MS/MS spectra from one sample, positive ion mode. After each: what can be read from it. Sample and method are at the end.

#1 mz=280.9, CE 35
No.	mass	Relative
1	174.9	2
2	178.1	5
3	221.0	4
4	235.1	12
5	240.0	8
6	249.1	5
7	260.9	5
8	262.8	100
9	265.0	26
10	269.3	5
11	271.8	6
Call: Reads as inorganic or metal-containing ion. (p = 0.65). It comes off at 6327 s.

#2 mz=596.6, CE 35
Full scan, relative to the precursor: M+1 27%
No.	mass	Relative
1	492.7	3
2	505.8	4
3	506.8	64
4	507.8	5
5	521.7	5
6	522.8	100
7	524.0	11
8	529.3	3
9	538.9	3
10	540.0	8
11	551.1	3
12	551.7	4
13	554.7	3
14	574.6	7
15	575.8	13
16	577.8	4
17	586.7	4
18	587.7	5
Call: Reads as inorganic or metal-containing ion. (p = 0.65). It comes off at 6328 s.

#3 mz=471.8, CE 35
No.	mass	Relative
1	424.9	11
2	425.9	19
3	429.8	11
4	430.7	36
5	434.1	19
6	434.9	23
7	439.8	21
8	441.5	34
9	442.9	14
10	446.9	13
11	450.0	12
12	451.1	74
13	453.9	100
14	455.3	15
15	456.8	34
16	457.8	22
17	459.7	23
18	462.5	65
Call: Reads as inorganic or metal-containing ion. (p = 0.65). It comes off at 6328 s.

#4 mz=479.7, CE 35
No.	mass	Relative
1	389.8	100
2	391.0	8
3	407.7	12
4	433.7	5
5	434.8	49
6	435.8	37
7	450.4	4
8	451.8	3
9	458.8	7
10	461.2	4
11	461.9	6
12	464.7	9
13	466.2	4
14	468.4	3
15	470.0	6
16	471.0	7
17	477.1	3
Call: Reads as inorganic or metal-containing ion. (p = 0.65) The spectrum may be mixed. It comes off at 6328 s.

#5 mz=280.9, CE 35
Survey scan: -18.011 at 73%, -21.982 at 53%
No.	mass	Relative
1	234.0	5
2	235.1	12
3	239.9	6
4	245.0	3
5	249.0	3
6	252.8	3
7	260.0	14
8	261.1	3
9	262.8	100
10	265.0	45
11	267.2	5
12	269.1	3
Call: Reads as inorganic or metal-containing ion. A better scan would help confirm this. (p = 0.78). It comes off at 6329 s.

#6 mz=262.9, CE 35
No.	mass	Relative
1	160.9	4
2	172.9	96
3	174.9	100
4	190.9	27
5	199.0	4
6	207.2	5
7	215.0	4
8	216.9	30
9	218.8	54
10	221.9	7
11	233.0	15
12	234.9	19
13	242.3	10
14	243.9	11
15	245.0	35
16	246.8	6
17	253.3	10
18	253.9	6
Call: Reads as inorganic or metal-containing ion. (p = 0.65) The spectrum may be mixed. It comes off at 6330 s.

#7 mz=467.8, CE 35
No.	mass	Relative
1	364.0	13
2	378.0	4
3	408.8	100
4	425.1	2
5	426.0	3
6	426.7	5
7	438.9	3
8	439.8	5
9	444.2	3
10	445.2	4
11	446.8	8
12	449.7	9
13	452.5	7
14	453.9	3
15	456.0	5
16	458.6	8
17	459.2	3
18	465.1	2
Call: Reads as inorganic or metal-containing ion. (p = 0.65). It comes off at 6331 s.

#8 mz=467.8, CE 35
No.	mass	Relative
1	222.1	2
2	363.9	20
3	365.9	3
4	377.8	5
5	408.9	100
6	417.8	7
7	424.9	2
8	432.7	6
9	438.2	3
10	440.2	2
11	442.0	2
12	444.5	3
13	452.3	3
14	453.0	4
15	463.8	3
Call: Reads as inorganic or metal-containing ion. (p = 0.65). It comes off at 6332 s.

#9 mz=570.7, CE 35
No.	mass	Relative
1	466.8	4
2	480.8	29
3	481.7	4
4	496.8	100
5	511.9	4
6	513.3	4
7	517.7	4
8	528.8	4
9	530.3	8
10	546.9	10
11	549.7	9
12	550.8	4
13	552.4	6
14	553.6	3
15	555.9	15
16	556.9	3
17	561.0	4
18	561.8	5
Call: Reads as inorganic or metal-containing ion. (p = 0.65). It comes off at 6334 s.

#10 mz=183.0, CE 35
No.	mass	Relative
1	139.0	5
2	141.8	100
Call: Reads as inorganic or metal-containing ion. (p = 0.65). It comes off at 6336 s.

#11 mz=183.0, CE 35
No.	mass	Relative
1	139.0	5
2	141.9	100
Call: Reads as inorganic or metal-containing ion. (p = 0.65). It comes off at 6338 s.

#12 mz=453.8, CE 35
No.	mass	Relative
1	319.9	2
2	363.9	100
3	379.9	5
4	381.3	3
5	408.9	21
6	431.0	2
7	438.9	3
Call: Reads as inorganic or metal-containing ion. (p = 0.65). It comes off at 6341 s.

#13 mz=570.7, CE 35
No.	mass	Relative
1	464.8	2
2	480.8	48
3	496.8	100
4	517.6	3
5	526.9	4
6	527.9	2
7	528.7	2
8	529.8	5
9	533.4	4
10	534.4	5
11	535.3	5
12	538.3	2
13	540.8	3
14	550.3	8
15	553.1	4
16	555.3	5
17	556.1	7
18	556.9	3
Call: Reads as inorganic or metal-containing ion. (p = 0.65). It comes off at 6342 s.

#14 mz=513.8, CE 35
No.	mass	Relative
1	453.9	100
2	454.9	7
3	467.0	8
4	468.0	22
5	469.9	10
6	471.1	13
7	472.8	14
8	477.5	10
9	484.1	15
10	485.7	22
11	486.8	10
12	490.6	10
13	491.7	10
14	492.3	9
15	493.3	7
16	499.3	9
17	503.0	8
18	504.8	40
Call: Reads as inorganic or metal-containing ion. (p = 0.65). It comes off at 6342 s.

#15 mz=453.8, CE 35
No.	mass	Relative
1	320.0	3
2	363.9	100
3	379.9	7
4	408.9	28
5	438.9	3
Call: Reads as inorganic or metal-containing ion. A better scan would help confirm this. (p = 0.78). It comes off at 6343 s.

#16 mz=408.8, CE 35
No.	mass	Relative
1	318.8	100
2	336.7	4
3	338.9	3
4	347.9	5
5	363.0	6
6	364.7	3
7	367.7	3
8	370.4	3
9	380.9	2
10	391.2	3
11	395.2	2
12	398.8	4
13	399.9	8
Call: Reads as inorganic or metal-containing ion. (p = 0.65). It comes off at 6346 s.

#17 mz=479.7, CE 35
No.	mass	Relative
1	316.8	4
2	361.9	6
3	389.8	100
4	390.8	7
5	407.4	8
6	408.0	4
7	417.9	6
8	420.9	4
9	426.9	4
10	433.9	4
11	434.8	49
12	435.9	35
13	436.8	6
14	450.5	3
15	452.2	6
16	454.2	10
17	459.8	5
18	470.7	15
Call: Reads as inorganic or metal-containing ion. (p = 0.65) The spectrum may be mixed. It comes off at 6350 s.

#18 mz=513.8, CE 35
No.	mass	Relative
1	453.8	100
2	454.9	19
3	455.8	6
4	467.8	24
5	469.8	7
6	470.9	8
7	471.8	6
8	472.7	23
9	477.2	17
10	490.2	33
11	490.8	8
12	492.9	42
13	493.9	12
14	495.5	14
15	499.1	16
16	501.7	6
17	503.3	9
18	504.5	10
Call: Reads as inorganic or metal-containing ion. (p = 0.65). It comes off at 6350 s.

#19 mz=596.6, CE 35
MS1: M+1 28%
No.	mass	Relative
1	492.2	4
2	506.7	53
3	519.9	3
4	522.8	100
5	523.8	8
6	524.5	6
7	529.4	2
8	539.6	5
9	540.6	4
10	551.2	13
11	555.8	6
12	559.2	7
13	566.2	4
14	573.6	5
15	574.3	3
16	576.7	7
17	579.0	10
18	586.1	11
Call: Reads as inorganic or metal-containing ion. (p = 0.65). It comes off at 6352 s.

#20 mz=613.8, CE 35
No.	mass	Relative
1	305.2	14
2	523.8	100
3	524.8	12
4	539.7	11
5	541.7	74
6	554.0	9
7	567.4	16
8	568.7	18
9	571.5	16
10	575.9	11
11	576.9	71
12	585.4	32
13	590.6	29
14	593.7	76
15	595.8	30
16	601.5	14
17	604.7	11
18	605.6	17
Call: Reads as inorganic or metal-containing ion. (p = 0.65) The spectrum may be mixed. It comes off at 6352 s.

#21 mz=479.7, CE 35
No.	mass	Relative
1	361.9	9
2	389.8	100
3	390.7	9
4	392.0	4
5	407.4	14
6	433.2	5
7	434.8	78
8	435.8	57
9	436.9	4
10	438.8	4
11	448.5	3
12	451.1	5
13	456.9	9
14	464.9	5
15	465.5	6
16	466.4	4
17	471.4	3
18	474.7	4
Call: Reads as inorganic or metal-containing ion. (p = 0.65) The spectrum may be mixed. It comes off at 6354 s.

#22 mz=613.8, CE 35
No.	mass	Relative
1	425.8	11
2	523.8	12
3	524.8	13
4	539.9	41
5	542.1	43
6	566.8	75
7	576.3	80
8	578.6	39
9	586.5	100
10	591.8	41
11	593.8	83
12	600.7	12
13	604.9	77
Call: Reads as inorganic or metal-containing ion. (p = 0.65). It comes off at 6354 s.

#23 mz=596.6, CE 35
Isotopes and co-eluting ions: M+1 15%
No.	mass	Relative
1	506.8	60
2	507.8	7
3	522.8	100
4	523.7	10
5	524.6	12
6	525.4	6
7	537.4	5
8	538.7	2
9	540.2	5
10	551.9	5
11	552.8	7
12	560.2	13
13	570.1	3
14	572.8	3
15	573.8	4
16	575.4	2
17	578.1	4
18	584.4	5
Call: Reads as inorganic or metal-containing ion. (p = 0.65). It comes off at 6354 s.

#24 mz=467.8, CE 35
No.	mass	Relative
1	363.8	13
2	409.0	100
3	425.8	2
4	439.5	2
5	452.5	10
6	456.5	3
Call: Reads as inorganic or metal-containing ion. (p = 0.65). It comes off at 6358 s.

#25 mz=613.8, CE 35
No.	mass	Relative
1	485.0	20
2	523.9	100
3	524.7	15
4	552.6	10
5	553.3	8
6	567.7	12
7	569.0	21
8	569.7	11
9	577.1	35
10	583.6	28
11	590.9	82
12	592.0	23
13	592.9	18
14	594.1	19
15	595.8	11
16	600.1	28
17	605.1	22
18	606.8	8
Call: Reads as inorganic or metal-containing ion. (p = 0.65). It comes off at 6360 s.

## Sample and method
Listed for the study as a whole: food metagenome, blank sample
Acquired on: LTQ-FT (Thermo Fisher Scientific)
Sample: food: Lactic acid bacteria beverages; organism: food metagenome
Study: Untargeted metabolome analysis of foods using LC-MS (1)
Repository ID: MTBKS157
